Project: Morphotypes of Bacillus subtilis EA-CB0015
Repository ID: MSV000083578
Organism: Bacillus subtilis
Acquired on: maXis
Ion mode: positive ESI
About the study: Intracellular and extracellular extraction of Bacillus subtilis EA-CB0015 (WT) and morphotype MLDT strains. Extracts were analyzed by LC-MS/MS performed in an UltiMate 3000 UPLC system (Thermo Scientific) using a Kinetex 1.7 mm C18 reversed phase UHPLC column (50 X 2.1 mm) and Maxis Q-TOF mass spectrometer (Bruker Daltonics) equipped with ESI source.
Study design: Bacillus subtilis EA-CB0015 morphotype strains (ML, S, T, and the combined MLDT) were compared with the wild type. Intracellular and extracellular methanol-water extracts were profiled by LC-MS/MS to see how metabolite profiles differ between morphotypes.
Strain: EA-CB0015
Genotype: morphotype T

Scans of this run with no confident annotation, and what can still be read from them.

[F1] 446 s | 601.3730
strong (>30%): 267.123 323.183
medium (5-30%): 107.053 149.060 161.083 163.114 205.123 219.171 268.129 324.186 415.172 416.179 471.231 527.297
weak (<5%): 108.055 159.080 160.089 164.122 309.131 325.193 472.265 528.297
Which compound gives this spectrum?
Likely formula C35H52O8 ([M+H]+, ion C35H53O8+). Class: Benzene and substituted derivatives.
Possible structures for C35H52O8 [M+H]+ (probability): 12% CC(C)(C)c1cc(CCC(=O)OCC(CO)(CO)COC(=O)CCc2cc(C(C)(C)C)c(O)c(C(C)(C)C)c2)ccc1O (in silico); 88% not listed
Peak formulas, by exact mass: 149.060 C9H9O2+; 163.114 C11H15O+; 205.123 C13H17O2+; 267.123 C14H19O5+; 325.193 C25H25+; 527.297 C31H43O7+ (C4H10O lost)

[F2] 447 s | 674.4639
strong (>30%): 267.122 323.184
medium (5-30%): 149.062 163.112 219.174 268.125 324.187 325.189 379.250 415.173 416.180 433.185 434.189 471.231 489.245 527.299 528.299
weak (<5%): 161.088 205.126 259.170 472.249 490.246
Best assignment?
[M+NH4]+ of C39H60O8, probably CC(C)(C)c1cc(CCC(=O)OCC(CO)(CO)COC(=O)CCc2cc(C(C)(C)C)c(O)c(C(C)(C)C)c2)cc(C(C)(C)C)c1O.
Possible structures for C39H60O8 [M+NH4]+ (probability): 74% CC(C)(C)c1cc(CCC(=O)OCC(CO)(CO)COC(=O)CCc2cc(C(C)(C)C)c(O)c(C(C)(C)C)c2)cc(C(C)(C)C)c1O; 26% not listed
Peak formulas, by exact mass: 163.112 C11H15O+; 219.174 C15H23O+ (piece *Cc1cc(C(C)(C)C)c(O)c(C(C)(C)C)c1); 267.122 C14H19O5+; 323.184 C18H27O5+; 379.250 C22H35O5+; 433.185 C23H29O8+; 490.246 C26H36NO8+ (C13H28 lost)

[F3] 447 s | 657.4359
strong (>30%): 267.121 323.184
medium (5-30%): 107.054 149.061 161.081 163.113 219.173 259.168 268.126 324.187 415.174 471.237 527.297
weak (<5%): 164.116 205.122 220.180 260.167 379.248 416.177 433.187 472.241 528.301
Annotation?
The ion is C39H61O8+.
Peak formulas, by exact mass: 149.061 C9H9O2+; 161.081 C7H13O4+; 163.113 C11H15O+; 205.122 C13H17O2+; 219.173 C15H23O+; 259.168 C17H23O2+; 323.184 C18H27O5+; 415.174 C23H27O7+; 433.187 C23H29O8+; 471.237 C27H35O7+ (C12H26O lost)

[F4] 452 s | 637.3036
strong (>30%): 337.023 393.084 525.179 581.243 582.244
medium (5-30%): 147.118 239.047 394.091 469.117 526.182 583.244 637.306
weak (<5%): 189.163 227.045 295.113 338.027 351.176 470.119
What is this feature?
Tentative composition C33H51O8P2+.
Possible structures for C33H50O8P2 [M+H]+ (probability): 47% CC(C)(C)c1ccc(OP2(=O)OCC3(CO2)COP(=O)(Oc2ccc(C(C)(C)C)cc2C(C)(C)C)OC3)c(C(C)(C)C)c1; 53% not listed
Peak formulas, by exact mass: 147.118 C11H15+; 393.084 C15H23O8P2+; 469.117 C21H27O8P2+ (C12H24 lost); 525.179 C25H35O8P2+ (C8H16 lost); 581.243 C29H43O8P2+ (C4H8 lost); 637.306 C33H51O8P2+ (precursor)

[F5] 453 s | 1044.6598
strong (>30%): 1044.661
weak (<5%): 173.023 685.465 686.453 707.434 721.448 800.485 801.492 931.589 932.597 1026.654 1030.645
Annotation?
[M+Na]+ of C52H91N7O13; a weak lead is Surfactin B, CC(C)CCCCCCCCC1CC(=O)NC(CCC(=O)O)C(=O)NC(CC(C)C)C(=O)NC(CC(C)C)C(=O)NC(C(C)C)C(=O)NC(CC(=O)O)C(=O)NC(CC(C)C)C(=O)NC(CC(C)C)C(=O)O1 or something close to it. This scan alone may not settle the call.
Possible structures for C52H91N7O13 [M+Na]+ (probability): 55% Surfactin B, CC(C)CCCCCCCCC1CC(=O)NC(CCC(=O)O)C(=O)NC(CC(C)C)C(=O)NC(CC(C)C)C(=O)NC(C(C)C)C(=O)NC(CC(=O)O)C(=O)NC(CC(C)C)C(=O)NC(CC(C)C)C(=O)O1; 21% Surfactin, CCCCCCCCCCCC1CC(=O)NC(CCC(=O)O)C(=O)NC(CC(C)C)C(=O)NC(CC(C)C)C(=O)NC(C(C)C)C(=O)NC(CC(=O)O)C(=O)NC(CC(C)C)C(=O)NC(CC(C)C)C(=O)O1; 24% not listed
Peak formulas, by exact mass: 1026.654 C52H89N7NaO12+ (H2O lost); 1030.645 C51H89N7NaO13+ (CH2 lost); 1044.661 C52H91N7NaO13+ (precursor)

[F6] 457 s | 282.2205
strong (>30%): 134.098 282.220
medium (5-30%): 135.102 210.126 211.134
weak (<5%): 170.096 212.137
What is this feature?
Tentatively N-phenyl-4-(2,4,4-trimethylpentan-2-yl)aniline, CC(C)(C)CC(C)(C)c1ccc(Nc2ccccc2)cc1 (C20H27N, [M+H]+).
Possible structures for C20H27N [M+H]+ (probability): 57% N-phenyl-4-(2,4,4-trimethylpentan-2-yl)aniline, CC(C)(C)CC(C)(C)c1ccc(Nc2ccccc2)cc1; 10% DBDPA, CC(C)(C)c1ccc(Nc2ccc(C(C)(C)C)cc2)cc1; 6% 4-(2-methylheptan-2-yl)-N-phenylaniline, CCCCCC(C)(C)c1ccc(Nc2ccccc2)cc1; 27% not listed
Peak formulas, by exact mass: 134.098 C9H12N+ (C11H16 lost); 282.220 C20H28N+ (precursor)

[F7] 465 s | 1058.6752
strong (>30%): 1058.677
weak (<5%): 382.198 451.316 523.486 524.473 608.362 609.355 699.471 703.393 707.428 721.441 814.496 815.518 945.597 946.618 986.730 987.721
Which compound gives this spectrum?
Likely formula C53H93N7O13 ([M+Na]+, ion C53H93N7NaO13+).
Possible structures for C53H93N7O13 [M+Na]+ (probability): 25% Surfactin C, CC(C)CCCCCCCCCC1CC(O)=NC(CCC(=O)O)C(O)=NC(CC(C)C)C(O)=NC(CC(C)C)C(O)=NC(C(C)C)C(O)=NC(CC(=O)O)C(O)=NC(CC(C)C)C(O)=NC(CC(C)C)C(=O)O1; 75% not listed

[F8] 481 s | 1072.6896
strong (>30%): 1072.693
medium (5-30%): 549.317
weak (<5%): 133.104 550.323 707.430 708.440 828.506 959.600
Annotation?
Tentative composition C54H95N7NaO13+.
